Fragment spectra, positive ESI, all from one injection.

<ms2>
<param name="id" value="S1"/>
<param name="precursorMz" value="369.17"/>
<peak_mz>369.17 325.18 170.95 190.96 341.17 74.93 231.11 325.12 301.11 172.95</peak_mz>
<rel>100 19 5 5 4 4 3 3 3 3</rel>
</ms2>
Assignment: The ion is C22H25O5+. A better scan would help confirm this. Retention time: 186 s.

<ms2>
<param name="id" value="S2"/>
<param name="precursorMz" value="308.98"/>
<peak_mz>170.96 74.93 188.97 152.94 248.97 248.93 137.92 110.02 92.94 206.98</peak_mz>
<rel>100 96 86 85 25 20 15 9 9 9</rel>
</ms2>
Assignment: Reads as inorganic or metal-containing ion. Retention time: 133 s.

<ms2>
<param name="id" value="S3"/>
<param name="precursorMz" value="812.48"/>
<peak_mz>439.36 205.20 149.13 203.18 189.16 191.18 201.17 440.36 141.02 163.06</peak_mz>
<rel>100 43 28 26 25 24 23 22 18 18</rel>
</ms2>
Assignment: Tentatively CC1(C)CCC2(C(=O)O)CCC3(C)C(=CCC4C5(C)CCC(OC6OC(CO)C(O)C(O)C6OC6OC(C(=O)O)C(O)C(O)C6O)C(C)(C)C5CCC43C)C2C1 or a related isomer (C42H66O14, [M+NH4]+). Likely class: Prenol lipids. Retention time: 208 s.
Chance of each structure for C42H66O14 [M+NH4]+: Calendulaglycoside E, CC1(C)CCC2(C(=O)O)CCC3(C)C(=CCC4C5(C)CCC(OC6OC(C(=O)O)C(OC7OC(CO)C(O)C(O)C7O)C(O)C6O)C(C)(C)C5CCC43C)C2C1, p=0.07; CC1(C)CCC2(C(=O)O)CCC3(C)C(=CCC4C5(C)CCC(OC6OC(CO)C(O)C(O)C6OC6OC(C(=O)O)C(O)C(O)C6O)C(C)(C)C5CCC43C)C2C1, p=0.04; none of these, p=0.89

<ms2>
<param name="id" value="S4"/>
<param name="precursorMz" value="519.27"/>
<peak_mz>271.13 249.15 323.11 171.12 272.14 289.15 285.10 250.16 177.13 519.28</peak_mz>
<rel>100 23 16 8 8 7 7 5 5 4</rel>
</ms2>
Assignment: Best ion formula, uncertain: C30H40NaO6+. A better scan would help confirm this. Retention time: 176 s.

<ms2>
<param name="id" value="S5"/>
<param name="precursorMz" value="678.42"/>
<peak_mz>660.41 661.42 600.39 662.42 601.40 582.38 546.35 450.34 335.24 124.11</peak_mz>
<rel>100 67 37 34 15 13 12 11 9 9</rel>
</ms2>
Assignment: C37H60NO10+; most likely C37H59NO10 as [M+H]+. No structure assigned. Retention time: 170 s.

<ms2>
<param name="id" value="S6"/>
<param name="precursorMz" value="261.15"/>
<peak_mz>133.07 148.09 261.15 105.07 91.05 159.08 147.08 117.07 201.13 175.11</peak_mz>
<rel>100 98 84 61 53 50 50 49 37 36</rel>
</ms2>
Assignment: Best ion formula, uncertain: C16H21O3+. Retention time: 181 s.

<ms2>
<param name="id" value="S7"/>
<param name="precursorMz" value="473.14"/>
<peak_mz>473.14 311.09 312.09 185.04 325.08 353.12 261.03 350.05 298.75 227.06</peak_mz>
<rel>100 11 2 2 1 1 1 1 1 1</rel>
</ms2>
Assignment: Best ion formula, uncertain: C24H25O10+. This ion alone may not settle the call. Retention time: 157 s.

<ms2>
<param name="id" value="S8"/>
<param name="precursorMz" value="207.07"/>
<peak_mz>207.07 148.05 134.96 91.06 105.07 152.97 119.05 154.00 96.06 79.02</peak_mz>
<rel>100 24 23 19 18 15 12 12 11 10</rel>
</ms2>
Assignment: Best ion formula, uncertain: C11H11O4+. Retention time: 160 s.

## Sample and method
Instrument: Maxis II HD Bruker q-TOF
Preparation in this study: Pooled natural product standards from 96-well plates; single LC method for both polarities; Maxis II HD Bruker q-TOF, positive ESI, data-dependent MS/MS.
Run type: standard
Title: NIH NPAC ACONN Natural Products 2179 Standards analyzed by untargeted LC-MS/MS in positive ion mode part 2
